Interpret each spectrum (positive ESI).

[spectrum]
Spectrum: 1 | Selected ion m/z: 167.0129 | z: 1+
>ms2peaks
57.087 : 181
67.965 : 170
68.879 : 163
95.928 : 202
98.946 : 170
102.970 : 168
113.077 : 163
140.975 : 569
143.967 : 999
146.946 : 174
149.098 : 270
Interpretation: Likely inorganic or metal-containing ion. This scan alone may not settle the call. Observed at 492 s.

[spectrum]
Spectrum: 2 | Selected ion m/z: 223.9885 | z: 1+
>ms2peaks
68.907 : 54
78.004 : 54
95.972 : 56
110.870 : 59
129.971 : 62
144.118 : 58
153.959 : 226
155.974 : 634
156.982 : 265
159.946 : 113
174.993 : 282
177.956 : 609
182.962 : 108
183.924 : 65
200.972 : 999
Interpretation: Likely inorganic or metal-containing ion. Observed at 492 s.

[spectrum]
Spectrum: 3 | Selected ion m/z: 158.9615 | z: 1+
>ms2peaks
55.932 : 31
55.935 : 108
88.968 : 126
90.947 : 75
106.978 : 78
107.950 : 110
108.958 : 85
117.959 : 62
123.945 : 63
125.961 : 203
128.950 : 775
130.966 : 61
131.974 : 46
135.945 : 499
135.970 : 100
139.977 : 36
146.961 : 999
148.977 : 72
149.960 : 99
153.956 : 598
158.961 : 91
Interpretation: Likely inorganic or metal-containing ion. Observed at 494 s.

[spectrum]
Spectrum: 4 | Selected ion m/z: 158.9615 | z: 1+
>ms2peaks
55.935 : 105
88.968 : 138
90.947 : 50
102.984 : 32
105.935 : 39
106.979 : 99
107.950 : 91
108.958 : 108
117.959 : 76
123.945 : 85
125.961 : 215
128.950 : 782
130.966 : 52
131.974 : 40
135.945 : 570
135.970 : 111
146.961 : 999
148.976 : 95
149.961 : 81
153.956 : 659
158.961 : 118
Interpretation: Likely inorganic or metal-containing ion. Observed at 495 s.

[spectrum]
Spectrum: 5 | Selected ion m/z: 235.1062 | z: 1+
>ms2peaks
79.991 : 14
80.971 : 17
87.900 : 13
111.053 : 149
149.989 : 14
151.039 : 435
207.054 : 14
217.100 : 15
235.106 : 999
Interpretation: Best ion formula, uncertain: C12H15N2O3+. This scan alone may not settle the call. Observed at 497 s.
Peaks: m/z 151.039 C8H7O3+ (C4H8N2 lost); m/z 235.106 C12H15N2O3+ (precursor)

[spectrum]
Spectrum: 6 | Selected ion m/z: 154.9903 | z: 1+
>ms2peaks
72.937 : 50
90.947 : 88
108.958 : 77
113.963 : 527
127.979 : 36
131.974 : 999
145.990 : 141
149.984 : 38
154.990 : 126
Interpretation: Likely inorganic or metal-containing ion. Observed at 500 s.

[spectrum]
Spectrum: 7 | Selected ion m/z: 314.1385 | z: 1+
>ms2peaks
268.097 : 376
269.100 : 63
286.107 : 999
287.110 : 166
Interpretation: Likely Coumarin 314, CCOC(=O)c1cc2cc3c4c(c2oc1=O)CCCN4CCC3 (C18H19NO4, [M+H]+). Likely class: Coumarins and derivatives. Observed at 502 s.
Peaks: m/z 268.097 C16H14NO3+ (C2H6O lost); m/z 286.107 C16H16NO4+ (C2H4 lost)
Chance of each structure for C18H19NO4 [M+H]+: Coumarin 314, CCOC(=O)c1cc2cc3c4c(c2oc1=O)CCCN4CCC3 (0.86); not listed (0.14)

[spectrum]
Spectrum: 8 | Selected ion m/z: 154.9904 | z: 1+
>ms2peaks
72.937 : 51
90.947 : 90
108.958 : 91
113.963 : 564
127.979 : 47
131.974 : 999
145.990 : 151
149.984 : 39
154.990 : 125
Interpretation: Likely inorganic or metal-containing ion. Observed at 507 s.

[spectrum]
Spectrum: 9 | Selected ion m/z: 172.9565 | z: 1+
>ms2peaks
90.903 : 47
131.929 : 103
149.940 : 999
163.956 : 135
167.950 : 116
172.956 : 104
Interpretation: Likely inorganic or metal-containing ion. Observed at 508 s.

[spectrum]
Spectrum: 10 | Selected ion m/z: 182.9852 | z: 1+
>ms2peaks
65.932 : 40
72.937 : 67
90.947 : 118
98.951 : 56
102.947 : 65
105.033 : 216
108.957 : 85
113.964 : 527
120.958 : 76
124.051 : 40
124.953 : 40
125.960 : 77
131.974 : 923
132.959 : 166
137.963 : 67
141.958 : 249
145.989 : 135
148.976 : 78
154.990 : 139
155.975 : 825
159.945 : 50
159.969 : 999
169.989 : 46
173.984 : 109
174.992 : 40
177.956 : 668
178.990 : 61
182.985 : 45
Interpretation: Likely inorganic or metal-containing ion. Observed at 511 s.

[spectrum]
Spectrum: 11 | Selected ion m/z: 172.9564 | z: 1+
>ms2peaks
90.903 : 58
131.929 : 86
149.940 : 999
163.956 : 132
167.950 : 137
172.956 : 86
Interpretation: Likely inorganic or metal-containing ion. Observed at 513 s.

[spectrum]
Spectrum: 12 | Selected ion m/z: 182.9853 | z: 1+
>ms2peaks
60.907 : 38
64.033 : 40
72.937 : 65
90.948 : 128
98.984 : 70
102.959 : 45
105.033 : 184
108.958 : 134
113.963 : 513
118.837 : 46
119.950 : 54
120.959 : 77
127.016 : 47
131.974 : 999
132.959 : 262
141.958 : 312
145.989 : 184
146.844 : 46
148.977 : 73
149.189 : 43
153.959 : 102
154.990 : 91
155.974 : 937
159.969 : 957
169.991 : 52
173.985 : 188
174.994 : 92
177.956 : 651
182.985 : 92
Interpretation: Likely inorganic or metal-containing ion. Observed at 513 s.

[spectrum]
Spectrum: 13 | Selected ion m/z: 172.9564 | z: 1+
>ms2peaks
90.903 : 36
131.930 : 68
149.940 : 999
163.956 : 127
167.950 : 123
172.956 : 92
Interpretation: Likely inorganic or metal-containing ion. Observed at 517 s.

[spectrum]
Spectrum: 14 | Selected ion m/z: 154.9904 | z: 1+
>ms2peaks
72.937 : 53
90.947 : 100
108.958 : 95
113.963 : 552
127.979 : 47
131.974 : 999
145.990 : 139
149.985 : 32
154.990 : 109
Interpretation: Likely inorganic or metal-containing ion. Observed at 520 s.

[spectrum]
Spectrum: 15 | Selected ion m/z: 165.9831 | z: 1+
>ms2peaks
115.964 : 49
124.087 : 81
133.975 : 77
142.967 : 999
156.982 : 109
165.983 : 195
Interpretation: Likely inorganic or metal-containing ion. Observed at 521 s.

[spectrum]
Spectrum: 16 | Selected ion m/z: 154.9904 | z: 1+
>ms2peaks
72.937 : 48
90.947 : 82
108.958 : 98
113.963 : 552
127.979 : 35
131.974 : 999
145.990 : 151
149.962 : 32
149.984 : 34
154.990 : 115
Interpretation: Likely inorganic or metal-containing ion. Observed at 521 s.

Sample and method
Mass spectrometer: LTQ Orbitrap Elite
Run type: pooled QC
Dataset: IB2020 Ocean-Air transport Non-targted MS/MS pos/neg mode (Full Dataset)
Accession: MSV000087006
